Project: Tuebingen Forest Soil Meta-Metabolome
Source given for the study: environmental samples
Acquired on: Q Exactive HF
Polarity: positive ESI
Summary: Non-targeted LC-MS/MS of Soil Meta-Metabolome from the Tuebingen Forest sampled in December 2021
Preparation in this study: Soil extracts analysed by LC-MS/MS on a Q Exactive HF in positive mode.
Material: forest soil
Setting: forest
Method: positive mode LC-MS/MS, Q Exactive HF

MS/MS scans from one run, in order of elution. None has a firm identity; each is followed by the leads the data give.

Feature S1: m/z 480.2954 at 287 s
peak 480.2952 I=445 precursor
peak 285.2209 I=363 C20H29O+
peak 267.2102 I=217 C20H27+
peak 243.1743 I=135 C17H23O+
peak 203.1429 I=118 C14H19O+
peak 190.1308 I=157
peak 189.1272 I=1000 C13H17O+
peak 188.1065 I=187 C12H14NO+
peak 175.1115 I=274 C12H15O+
peak 149.0961 I=612
peak 147.1166 I=137
peak 147.0803 I=211 C10H11O+
peak 123.1168 I=218
peak 109.1014 I=143 C8H13+
peak 95.0860 I=160 C7H11+
peak 81.0703 I=132 C6H9+
peak 74.0970 I=604 C4H12N+
peak 60.0451 I=302 C2H6NO+
-> Tentative composition C26H42NO7+. Confidence 0.77.

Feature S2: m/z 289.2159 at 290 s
peak 289.2157 I=708 precursor
peak 245.1532 I=441 C16H21O2+
peak 245.1171 I=466
peak 243.2104 I=573 C18H27+
peak 217.1585 I=410 C15H21O+
peak 199.1478 I=735 C15H19+
peak 189.0545 I=737
peak 187.0752 I=1000
peak 175.0754 I=373 C11H11O2+
peak 159.1167 I=382
peak 143.0854 I=454 C11H11+
peak 123.0442 I=410 C7H7O2+
peak 121.1013 I=437
peak 119.0856 I=452 C9H11+
peak 107.0858 I=509 C8H11+
peak 95.0859 I=444 C7H11+
peak 93.0703 I=408 C7H9+
peak 69.0705 I=442 C5H9+
-> The ion is C19H29O2+. Confidence 0.98.

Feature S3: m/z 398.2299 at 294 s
peak 398.2308 I=588 precursor
peak 380.2204 I=73 C22H31NNaO3+
peak 353.1018 I=71
peak 347.1859 I=52
peak 339.1933 I=89 C20H28NaO3+
peak 337.1974 I=46
peak 336.2300 I=131 C21H31NNaO+
peak 319.1900 I=56 C19H27O4+
peak 301.1797 I=82 C19H25O3+
peak 273.1847 I=68 C18H25O2+
peak 200.0933 I=100
peak 167.1067 I=294 C10H15O2+
peak 149.0960 I=58
peak 133.1011 I=53
peak 121.1013 I=90
peak 107.0858 I=177 C8H11+
peak 74.0970 I=1000 C4H12N+
peak 57.0706 I=96 C4H9+
-> Ion C22H33NNaO4+, likely [M+Na]+ of C22H33NO4; structure open. Confidence 0.83.
Chance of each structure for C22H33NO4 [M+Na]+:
  CC1(C(=O)O)CCCC2(C)C1CCC1(C)C3=C(CCC12)CN(CCO)C3=O (in silico) 0.05
  C=C1C2CCC3(C(O)CC4C5(C)CCCC4(C4OCCN4C5O)C3C2)C1O 0.05
  something else 0.90

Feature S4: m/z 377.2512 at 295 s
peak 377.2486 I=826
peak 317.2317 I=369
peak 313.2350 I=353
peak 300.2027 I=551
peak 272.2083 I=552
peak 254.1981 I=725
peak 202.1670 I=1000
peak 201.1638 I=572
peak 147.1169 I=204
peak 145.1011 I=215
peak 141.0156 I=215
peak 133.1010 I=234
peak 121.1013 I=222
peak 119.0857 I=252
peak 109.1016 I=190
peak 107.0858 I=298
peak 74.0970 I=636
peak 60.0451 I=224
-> The ion is C22H34NO4+. The selected precursor is its M+1 isotope peak. Confidence 0.96.

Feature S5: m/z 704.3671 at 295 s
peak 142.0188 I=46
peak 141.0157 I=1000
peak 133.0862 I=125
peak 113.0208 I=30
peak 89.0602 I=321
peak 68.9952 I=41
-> Fragments with one fitting formula: 89.0602 C4H9O2+. No formula scored well. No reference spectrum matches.

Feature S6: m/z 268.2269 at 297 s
peak 199.1481 I=357
peak 197.1327 I=407
peak 195.1169 I=215
peak 183.1165 I=224
peak 171.1169 I=306
peak 169.1012 I=225
peak 161.0961 I=533
peak 159.0806 I=453
peak 149.0963 I=236
peak 147.0805 I=1000 C10H11O+
peak 145.0648 I=262
peak 109.1015 I=407 C8H13+
peak 107.0858 I=308 C8H11+
peak 105.0700 I=218 C8H9+
peak 95.0859 I=259 C7H11+
peak 81.0705 I=237 C6H9+
peak 74.0970 I=978
peak 71.0498 I=331 C4H7O+
-> Tentative composition C16H30NO2+. Confidence 0.88.

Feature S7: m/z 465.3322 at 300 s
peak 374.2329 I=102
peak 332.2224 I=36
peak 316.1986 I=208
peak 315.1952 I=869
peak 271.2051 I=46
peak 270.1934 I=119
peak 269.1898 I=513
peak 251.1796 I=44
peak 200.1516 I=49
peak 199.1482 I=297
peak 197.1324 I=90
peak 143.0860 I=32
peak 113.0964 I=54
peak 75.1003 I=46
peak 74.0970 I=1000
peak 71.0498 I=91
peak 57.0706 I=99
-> Fragments with one fitting formula: 113.0964 C7H13O+. Tentative formulas, best first: C26H45N2O5+ 0.16. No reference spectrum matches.

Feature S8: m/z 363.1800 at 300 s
peak 347.1848 I=109
peak 319.1896 I=123
peak 301.1794 I=248 C19H25O3+
peak 289.1794 I=728 C18H25O3+
peak 285.1848 I=104 C19H25O2+
peak 243.1741 I=153 C17H23O+
peak 159.1166 I=161
peak 147.1167 I=219
peak 145.1013 I=120
peak 121.1012 I=163
peak 113.0597 I=128 C6H9O2+
peak 109.1013 I=111 C8H13+
peak 107.0857 I=215 C8H11+
peak 95.0859 I=112 C7H11+
peak 93.0702 I=109 C7H9+
peak 81.0704 I=124 C6H9+
peak 74.0970 I=1000
peak 57.0705 I=109 C4H9+
-> Ion C20H27O6+, likely [M+H]+ of C20H26O6; structure open. Confidence 0.82.
